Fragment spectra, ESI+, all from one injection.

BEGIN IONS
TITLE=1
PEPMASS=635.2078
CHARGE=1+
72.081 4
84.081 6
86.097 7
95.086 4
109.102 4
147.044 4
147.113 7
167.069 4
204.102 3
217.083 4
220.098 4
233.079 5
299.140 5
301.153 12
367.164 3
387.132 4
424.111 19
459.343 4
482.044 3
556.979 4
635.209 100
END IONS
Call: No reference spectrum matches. No formula scored well. Fragments with one fitting formula: 147.113 C6H15N2O2+, 95.086 C7H11+, 86.097 C5H12N+, 84.081 C5H10N+, 72.081 C4H10N+. It comes off at 12.0 min.

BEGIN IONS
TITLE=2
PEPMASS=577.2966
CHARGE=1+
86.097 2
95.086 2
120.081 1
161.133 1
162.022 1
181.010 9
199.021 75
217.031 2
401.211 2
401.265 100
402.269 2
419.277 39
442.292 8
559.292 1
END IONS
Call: Likely CC(CC(=O)O)C1CCC2C3C(O)CC4CC(OC5OC(C(=O)O)C(O)C(O)C5O)CCC4(C)C3CCC12C or a close isomer (C29H46O10, [M+Na]+). Likely class: Steroids and steroid derivatives. Confidence 0.77. It comes off at 12.0 min.
Peak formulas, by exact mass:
- 181.010 C6H6NaO5+
- 199.021 C6H8NaO6+
- 401.265 C23H38NaO4+
- 419.277 C23H40NaO5+
Candidates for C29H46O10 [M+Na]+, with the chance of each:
- CC(CC(=O)OC1OC(C(=O)O)C(O)C(O)C1O)C1CCC2C3C(O)CC4CC(O)CCC4(C)C3CCC12C: 0.07
- CC(CC(=O)O)C1CCC2C3C(O)CC4CC(OC5OC(C(=O)O)C(O)C(O)C5O)CCC4(C)C3CCC12C: 0.04
- not listed: 0.89

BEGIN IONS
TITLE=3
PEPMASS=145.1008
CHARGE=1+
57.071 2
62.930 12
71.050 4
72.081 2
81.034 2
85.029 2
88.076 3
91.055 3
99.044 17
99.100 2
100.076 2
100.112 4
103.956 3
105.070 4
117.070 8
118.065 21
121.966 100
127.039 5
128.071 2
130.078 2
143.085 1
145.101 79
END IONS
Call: Ion formula probably C11H13+. Possibly formed in the source. Some main peaks are unassigned, so the spectrum may be mixed. It comes off at 12.0 min.

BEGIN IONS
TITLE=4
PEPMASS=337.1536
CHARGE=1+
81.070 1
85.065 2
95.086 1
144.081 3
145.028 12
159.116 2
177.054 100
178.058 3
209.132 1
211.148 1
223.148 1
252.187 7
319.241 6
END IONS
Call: Tentatively COc1cc(C=CC(=O)NCCc2c[nH]c3ccccc23)ccc1O (C20H20N2O3, [M+H]+). Confidence 0.55. It comes off at 12.0 min.
Peak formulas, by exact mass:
- 145.028 C9H5O2+
- 177.054 C10H9O3+
Candidates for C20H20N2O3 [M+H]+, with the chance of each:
- COc1cc(C=CC(=O)NCCc2c[nH]c3ccccc23)ccc1O: 0.55
- not listed: 0.45

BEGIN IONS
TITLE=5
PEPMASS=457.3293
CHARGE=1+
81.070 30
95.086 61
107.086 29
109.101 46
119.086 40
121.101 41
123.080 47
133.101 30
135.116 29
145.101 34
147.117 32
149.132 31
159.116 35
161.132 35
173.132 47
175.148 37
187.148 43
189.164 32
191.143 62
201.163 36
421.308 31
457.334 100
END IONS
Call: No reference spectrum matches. No formula scored well. Losses from the precursor: 2 H2O to 421.308. Fragments with one fitting formula: 173.132 C13H17+, 161.132 C12H17+, 159.116 C12H15+, 149.132 C11H17+, 147.117 C11H15+, 145.101 C11H13+, 135.116 C10H15+, 133.101 C10H13+, 123.080 C8H11O+, 121.101 C9H13+, 119.086 C9H11+, 109.101 C8H13+, 107.086 C8H11+, 95.086 C7H11+. It comes off at 12.1 min.

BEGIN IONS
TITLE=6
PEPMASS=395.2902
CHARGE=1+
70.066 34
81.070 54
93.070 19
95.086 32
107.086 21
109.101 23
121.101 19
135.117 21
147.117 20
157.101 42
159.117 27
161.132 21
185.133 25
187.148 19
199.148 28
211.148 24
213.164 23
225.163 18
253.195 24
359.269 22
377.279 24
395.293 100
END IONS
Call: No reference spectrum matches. No formula scored well. Losses from the precursor: H2O to 377.279. Fragments with one fitting formula: 161.132 C12H17+, 159.117 C12H15+, 157.101 C12H13+, 147.117 C11H15+, 135.117 C10H15+, 121.101 C9H13+, 109.101 C8H13+, 107.086 C8H11+, 95.086 C7H11+, 93.070 C7H9+, 81.070 C6H9+. It comes off at 12.1 min.

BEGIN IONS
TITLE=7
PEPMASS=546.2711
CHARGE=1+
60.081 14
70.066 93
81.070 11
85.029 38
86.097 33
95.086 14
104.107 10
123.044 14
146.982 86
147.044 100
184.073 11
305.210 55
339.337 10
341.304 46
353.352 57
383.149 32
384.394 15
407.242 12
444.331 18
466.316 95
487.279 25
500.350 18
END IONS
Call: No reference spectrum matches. No formula scored well. Losses from the precursor: SO3 to 466.316. Fragments with one fitting formula: 123.044 C7H7O2+, 104.107 C5H14NO+, 95.086 C7H11+, 86.097 C5H12N+, 85.029 C4H5O2+, 81.070 C6H9+. It comes off at 12.1 min.

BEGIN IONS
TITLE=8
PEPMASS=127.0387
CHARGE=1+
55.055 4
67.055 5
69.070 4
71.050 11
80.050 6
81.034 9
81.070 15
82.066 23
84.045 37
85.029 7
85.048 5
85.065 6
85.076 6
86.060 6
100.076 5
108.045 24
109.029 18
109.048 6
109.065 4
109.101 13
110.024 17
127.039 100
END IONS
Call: Ion formula C6H7O3+; adduct and structure open. It comes off at 12.1 min.

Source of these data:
Organism or sample type: Mus musculus
Run details: treatment: high-fat diet
Study: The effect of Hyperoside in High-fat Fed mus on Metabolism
